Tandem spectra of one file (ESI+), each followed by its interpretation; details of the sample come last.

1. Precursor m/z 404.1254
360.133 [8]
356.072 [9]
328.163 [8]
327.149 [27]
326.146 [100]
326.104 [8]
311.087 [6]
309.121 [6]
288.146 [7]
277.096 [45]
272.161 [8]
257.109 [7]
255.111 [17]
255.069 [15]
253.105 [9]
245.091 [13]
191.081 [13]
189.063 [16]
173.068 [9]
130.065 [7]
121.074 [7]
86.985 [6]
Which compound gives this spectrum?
Low-mass fragments fit 130.065 C9H8N+. Candidate ion formulas, none certain: C19H22N3O5S+ (score 0.09, explains 89%). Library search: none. Eluted at 16 s.

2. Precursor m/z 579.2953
479.773 [10]
469.018 [9]
375.983 [8]
370.962 [8]
336.112 [12]
315.102 [10]
311.938 [11]
306.819 [8]
302.143 [58]
301.141 [100]
298.341 [9]
297.243 [8] = C18H33O3+
276.913 [9]
247.071 [8] = C15H12NaO2+
246.086 [9]
245.077 [16] = C12H14NaO4+
184.072 [9]
173.961 [10]
171.008 [8]
148.190 [14]
135.006 [9]
109.100 [12]
Identity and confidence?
Best ion formula, uncertain: C32H44NaO8+. This scan alone may not settle the call. (p = 0.70). Eluted at 438 s.

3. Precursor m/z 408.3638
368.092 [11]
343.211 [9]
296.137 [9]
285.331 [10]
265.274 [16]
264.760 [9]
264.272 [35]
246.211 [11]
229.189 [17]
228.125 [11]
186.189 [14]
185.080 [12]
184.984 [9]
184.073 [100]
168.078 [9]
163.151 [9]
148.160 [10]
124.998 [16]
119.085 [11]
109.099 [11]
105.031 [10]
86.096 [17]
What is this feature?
Low-mass fragments fit 119.085 C9H11+, 86.096 C5H12N+. No confident formula. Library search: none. Eluted at 507 s.

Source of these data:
Acquired on: maXis
Study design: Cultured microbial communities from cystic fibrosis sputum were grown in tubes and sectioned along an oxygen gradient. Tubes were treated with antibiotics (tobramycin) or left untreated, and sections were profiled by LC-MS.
Run type: blank
Data set: 3D WinCF Tubes
Accession: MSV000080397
